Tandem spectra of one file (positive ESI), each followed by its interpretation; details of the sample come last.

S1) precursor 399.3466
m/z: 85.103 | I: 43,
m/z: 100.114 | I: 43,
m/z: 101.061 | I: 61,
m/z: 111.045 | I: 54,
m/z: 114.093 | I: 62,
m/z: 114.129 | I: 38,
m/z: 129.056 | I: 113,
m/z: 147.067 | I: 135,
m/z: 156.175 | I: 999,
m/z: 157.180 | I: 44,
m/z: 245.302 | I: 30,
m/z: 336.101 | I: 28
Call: Ion formula probably C24H47O4+. This spectrum alone may not be enough to confirm it. Much of the strong signal is not assigned to this ion. RT 1.2 min.

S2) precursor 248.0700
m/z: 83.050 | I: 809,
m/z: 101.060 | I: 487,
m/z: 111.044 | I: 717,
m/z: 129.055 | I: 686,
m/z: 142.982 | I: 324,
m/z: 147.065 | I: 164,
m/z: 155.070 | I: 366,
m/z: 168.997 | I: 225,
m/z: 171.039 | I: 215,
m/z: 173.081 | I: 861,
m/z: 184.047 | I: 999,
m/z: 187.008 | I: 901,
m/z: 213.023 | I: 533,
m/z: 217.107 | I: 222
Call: Candidate ion formulas, none certain: C8H14N3O4S+, score 0.54. Top candidate: [M+H]+ of C8H13N3O4S. Under C8H14N3O4S+: main product ions: 187.008 C7H7O4S+, 171.039 C6H7N2O4+, 168.997 C7H5O3S+, 147.065 C6H11O4+, 129.055 C6H9O3+, 111.044 C6H7O2+, 101.060 C5H9O2+, 83.050 C5H7O+. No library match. RT 2.4 min.

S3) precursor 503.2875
m/z: 87.045 | I: 97 [C4H7O2+],
m/z: 89.061 | I: 783 [C4H9O2+],
m/z: 101.061 | I: 152 [C5H9O2+],
m/z: 103.076 | I: 999 [C5H11O2+],
m/z: 114.093 | I: 274,
m/z: 117.091 | I: 261 [C6H13O2+],
m/z: 123.092 | I: 90,
m/z: 133.086 | I: 478 [C6H13O3+],
m/z: 147.047 | I: 227 [C6H11O2S+],
m/z: 147.103 | I: 299 [C7H15O3+],
m/z: 158.120 | I: 201,
m/z: 161.118 | I: 70 [C8H17O3+],
m/z: 177.114 | I: 140 [C8H17O4+],
m/z: 239.093 | I: 163 [C12H15O5+]
Call: Ion formula probably C22H47O10S+. This ion alone may not settle the call. (p = 0.83). RT 2.9 min.

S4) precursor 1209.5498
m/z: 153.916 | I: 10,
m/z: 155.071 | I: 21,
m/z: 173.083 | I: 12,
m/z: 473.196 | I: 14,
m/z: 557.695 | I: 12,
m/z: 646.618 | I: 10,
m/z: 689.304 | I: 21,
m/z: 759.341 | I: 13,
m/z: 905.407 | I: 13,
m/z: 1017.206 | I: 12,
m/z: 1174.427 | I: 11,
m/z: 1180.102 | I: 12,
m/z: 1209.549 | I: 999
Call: Ion formula probably C56H89O28+. This ion alone may not settle the call. RT 5.3 min.

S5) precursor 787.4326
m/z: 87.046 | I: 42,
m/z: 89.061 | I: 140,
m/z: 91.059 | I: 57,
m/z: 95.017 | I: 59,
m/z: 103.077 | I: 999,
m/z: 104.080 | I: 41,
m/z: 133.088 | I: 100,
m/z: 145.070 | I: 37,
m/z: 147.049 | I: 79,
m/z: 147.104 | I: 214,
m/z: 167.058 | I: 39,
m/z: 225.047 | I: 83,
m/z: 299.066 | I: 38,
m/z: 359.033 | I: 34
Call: Small ions: 103.077 C5H11O2+, 89.061 C4H9O2+. Formula: undetermined. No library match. RT 10.6 min.

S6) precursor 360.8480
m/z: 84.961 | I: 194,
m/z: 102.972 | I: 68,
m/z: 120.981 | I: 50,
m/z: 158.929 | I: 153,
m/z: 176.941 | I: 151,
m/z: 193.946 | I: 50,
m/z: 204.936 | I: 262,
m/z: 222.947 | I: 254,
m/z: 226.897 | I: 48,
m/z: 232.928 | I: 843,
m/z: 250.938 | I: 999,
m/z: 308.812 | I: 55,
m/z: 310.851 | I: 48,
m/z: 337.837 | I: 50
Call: Likely inorganic or metal-containing ion. (p = 0.80). RT 11.1 min.

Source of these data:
Source: Homo sapiens
Acquired on: Q Exactive
Preparation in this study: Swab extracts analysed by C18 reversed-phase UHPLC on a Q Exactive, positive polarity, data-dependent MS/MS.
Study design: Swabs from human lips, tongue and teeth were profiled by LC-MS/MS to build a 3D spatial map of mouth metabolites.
Method: C18 RP-UHPLC, Q Exactive, positive mode
Material: mouth swab
Study: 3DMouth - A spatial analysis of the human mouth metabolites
